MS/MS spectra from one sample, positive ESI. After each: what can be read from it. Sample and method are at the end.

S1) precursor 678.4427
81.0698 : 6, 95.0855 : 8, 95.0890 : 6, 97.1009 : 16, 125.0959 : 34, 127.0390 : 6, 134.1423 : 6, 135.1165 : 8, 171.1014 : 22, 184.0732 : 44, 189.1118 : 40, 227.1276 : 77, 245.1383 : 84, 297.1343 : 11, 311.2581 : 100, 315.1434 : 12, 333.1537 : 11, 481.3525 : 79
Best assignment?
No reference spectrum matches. No confident formula. Fragments with one fitting formula: 171.1014 C9H15O3+, 135.1165 C10H15+, 127.0390 C6H7O3+, 125.0959 C8H13O+, 97.1009 C7H13+, 95.0855 C7H11+, 81.0698 C6H9+. Retention time: 10.4 min.

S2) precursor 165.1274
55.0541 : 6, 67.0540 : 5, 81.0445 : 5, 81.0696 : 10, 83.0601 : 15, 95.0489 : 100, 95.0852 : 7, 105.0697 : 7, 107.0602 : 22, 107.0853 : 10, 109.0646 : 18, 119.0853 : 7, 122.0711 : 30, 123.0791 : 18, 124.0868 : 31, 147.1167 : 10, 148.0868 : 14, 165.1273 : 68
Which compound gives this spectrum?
The ion is C11H17O+. Retention time: 10.5 min.

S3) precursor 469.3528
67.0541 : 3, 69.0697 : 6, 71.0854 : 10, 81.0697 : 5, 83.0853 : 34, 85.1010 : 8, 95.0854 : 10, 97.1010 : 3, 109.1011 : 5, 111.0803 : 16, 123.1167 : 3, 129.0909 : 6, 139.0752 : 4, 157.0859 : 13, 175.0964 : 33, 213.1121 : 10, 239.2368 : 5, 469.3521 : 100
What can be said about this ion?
Ion formula probably C27H49O6+. Retention time: 10.7 min.

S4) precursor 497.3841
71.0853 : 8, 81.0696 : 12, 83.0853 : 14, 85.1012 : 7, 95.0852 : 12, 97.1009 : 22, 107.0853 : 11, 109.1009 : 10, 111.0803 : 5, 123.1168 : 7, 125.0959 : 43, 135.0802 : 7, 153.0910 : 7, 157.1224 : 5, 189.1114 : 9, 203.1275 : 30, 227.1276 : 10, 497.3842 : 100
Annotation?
Ion formula probably C29H53O6+. Retention time: 10.9 min.

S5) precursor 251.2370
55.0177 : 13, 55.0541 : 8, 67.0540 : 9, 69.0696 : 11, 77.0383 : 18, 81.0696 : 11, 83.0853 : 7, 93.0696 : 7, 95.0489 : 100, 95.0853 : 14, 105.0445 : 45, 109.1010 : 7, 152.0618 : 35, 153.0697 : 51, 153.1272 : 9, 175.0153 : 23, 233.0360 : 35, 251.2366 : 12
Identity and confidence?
The ion is C17H31O+. Retention time: 11.2 min.

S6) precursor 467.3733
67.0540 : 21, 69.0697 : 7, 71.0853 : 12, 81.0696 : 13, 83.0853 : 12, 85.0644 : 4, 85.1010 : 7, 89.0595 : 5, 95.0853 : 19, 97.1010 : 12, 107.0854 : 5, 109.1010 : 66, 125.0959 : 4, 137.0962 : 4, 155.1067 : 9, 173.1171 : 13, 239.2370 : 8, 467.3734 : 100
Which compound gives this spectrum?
Peaks explained: 173.1171 C9H17O3+, 109.1010 C8H13+, 95.0853 C7H11+, 81.0696 C6H9+, 71.0853 C5H11+, 67.0540 C5H7+. Ion formula probably C28H51O5+. Retention time: 11.3 min.

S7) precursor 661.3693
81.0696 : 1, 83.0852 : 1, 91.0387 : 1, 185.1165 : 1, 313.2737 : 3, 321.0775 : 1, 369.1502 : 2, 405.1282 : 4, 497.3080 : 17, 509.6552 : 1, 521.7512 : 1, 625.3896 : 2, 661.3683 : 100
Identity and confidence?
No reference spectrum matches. No confident formula. Fragments with one fitting formula: 91.0387 C3H7O3+, 83.0852 C6H11+, 81.0696 C6H9+. Retention time: 11.5 min.

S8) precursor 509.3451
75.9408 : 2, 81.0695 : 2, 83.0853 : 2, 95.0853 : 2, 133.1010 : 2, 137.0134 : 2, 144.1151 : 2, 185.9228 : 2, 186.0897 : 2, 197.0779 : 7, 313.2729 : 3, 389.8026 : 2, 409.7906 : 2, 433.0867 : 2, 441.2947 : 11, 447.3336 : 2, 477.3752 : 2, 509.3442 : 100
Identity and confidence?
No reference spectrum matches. No confident formula. Fragments with one fitting formula: 133.1010 C10H13+, 95.0853 C7H11+, 83.0853 C6H11+, 81.0695 C6H9+. Retention time: 12.0 min.

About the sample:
Acquired on: Orbitrap Fusion Lumos
This injection: material: algal extract; method: positive mode, MS2, Orbitrap Fusion Lumos
Data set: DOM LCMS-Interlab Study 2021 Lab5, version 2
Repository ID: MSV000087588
